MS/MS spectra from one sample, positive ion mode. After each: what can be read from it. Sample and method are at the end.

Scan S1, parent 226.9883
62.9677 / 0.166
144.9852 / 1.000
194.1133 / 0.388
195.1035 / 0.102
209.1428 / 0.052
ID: Probably not a sample metabolite as such: salt cluster ion, C4H7O5Na4+. This scan alone may not settle the call. Estimated probability 0.95. Retention time: 161 s.

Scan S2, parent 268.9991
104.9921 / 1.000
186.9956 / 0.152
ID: Probably not a sample metabolite as such: salt cluster ion, C6H9O6Na4+. This scan alone may not settle the call. Estimated probability 0.94. Retention time: 161 s.

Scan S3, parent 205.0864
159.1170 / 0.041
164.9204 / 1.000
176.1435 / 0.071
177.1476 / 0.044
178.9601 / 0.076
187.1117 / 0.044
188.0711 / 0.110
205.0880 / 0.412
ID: Tentative composition C12H13O3+. This scan alone may not settle the call. Retention time: 168 s.

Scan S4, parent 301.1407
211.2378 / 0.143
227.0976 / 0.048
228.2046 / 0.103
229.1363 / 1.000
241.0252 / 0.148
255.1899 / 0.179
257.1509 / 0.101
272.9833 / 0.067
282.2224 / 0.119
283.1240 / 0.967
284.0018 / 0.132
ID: The ion is C16H22NaO4+. This ion alone may not settle the call. Retention time: 181 s.

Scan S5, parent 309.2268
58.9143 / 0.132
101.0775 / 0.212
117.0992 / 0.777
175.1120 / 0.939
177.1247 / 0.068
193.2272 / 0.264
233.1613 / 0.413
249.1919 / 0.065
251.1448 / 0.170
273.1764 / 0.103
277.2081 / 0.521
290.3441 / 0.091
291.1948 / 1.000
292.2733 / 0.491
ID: Tentative composition C15H33O6+. This scan alone may not settle the call. Much of the strong signal is not assigned to this ion. Retention time: 182 s.

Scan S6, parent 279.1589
102.0910 / 0.044
146.0634 / 0.156
149.0232 / 1.000 "C8H5O3+ loss of C8H18O"
ID: C16H23O4+; most likely C16H22O4 as [M+H]+. No structure assigned. Class: Benzene and substituted derivatives. Estimated probability 0.77. Retention time: 183 s.
Possible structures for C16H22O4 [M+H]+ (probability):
  27% Dibutyl phthalate, CCCCOC(=O)c1ccccc1C(=O)OCCCC
  5% Diisobutyl phthalate, CC(C)COC(=O)c1ccccc1C(=O)OCC(C)C
  5% Octyl hydrogen phthalate, CCCCCCCCOC(=O)c1ccccc1C(=O)O
  63% something else

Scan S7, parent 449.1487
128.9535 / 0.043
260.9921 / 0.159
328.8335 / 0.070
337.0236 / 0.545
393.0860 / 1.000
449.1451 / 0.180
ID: Neutral losses: C4H8 to 393.0860. Formula candidates: C20H25N4O6S+ (score 0.14, explains 72%). Retention time: 184 s.

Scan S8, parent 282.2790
95.0852 / 0.079 "C7H11+ loss of C11H25NO"
97.1009 / 0.132 "C7H13+ loss of C11H23NO"
109.1010 / 0.068 "C8H13+ loss of C10H23NO"
111.1167 / 0.086 "C8H15+ loss of C10H21NO"
114.0912 / 0.095 "C6H12NO+ loss of C12H24"
121.1011 / 0.077 "C9H13+ loss of C9H23NO"
128.1069 / 0.076 "C7H14NO+ loss of C11H22"
135.1168 / 0.106 "C10H15+ loss of C8H21NO"
142.1227 / 0.066 "C8H16NO+ loss of C10H20"
149.1324 / 0.106 "C11H17+ loss of C7H19NO"
163.1482 / 0.067
247.2421 / 0.349 "C18H31+ loss of H2O + NH3"
265.2524 / 0.306 "C18H33O+ loss of NH3"
282.2791 / 1.000 "precursor"
ID: Tentatively the lipid FA 18:1 amide (C18H35NO, [M+H]+). Estimated probability 0.61. Retention time: 190 s.

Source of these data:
Sample origin: Homo sapiens
Preparation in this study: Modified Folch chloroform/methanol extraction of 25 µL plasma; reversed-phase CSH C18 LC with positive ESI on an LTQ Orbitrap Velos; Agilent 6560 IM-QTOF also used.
Material: plasma
Extract: modified Folch chloroform/methanol
Method: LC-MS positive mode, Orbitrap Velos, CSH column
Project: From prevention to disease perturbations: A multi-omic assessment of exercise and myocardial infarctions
